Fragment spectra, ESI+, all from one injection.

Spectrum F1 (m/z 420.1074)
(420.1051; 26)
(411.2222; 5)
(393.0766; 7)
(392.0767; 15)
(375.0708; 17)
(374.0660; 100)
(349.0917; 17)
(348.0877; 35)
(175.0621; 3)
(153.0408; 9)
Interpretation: Mass differences fit C2H4 to 392.0767, C2H6O to 374.0660. tR 4.9 min.

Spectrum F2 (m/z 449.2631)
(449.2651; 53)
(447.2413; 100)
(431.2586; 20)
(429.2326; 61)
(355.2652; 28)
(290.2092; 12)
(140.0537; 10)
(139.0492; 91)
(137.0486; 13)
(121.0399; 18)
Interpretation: No confident match or formula. tR 5.0 min.

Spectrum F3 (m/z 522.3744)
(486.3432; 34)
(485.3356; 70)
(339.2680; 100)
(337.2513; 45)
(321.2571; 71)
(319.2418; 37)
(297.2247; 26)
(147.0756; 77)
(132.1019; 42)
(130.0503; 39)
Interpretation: By mass alone: 147.0756 C5H11N2O3+, 132.1019 C6H14NO2+. tR 5.1 min.

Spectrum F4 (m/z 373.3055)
(357.2795; 63)
(355.2601; 28)
(339.2657; 27)
(161.1343; 31)
(147.1169; 36) = C11H15+
(135.1176; 28) = C10H15+
(133.1013; 29) = C10H13+
(119.0863; 29) = C9H11+
(116.0698; 42) = C5H10NO2+
(115.0862; 100) = C5H11N2O+
Interpretation: Tentative composition C20H41N2O4+. This scan alone may not settle the call. Estimated probability 0.88. tR 5.4 min.

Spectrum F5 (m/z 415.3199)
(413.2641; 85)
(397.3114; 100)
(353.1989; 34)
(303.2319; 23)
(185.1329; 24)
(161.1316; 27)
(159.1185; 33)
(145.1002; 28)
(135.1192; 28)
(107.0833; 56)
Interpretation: Composition C27H43O3+; not identified further. tR 5.5 min.

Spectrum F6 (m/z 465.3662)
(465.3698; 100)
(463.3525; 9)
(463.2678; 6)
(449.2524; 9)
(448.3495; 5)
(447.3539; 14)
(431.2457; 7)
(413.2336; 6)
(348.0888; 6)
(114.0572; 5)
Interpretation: Mass differences fit H2O to 447.3539. tR 5.6 min.

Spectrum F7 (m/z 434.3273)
(416.3157; 50) = C26H42NO3+ loss of H2O
(341.2832; 100) = C24H37O+ loss of C2H7NO3
(323.2719; 88) = C24H35+
(227.1796; 23) = C17H23+
(215.1792; 52) = C16H23+
(203.1782; 20) = C15H23+
(161.1287; 25)
(149.1302; 41)
(145.1016; 28) = C11H13+
(135.1166; 24) = C10H15+
Interpretation: [M+H]+ of C26H43NO4; best candidate, uncertain: Glycolithocholic acid, CC(CCC(=O)NCC(=O)O)C1CCC2C3CCC4CC(O)CCC4(C)C3CCC12C. Estimated probability 0.69. tR 6.1 min.
Ranked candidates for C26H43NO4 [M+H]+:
- 0.69 Glycolithocholic acid, CC(CCC(=O)NCC(=O)O)C1CCC2C3CCC4CC(O)CCC4(C)C3CCC12C
- 0.31 something else

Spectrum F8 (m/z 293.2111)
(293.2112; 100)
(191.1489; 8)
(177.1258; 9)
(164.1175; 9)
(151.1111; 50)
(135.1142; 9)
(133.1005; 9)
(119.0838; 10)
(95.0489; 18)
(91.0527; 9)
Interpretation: Tentative composition C18H29O3+. tR 6.2 min.

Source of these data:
Organism: Mus musculus
Instrument: impact
Material: caecum tissue
Extract: methanol-water (1:1)
Health: healthy
Method: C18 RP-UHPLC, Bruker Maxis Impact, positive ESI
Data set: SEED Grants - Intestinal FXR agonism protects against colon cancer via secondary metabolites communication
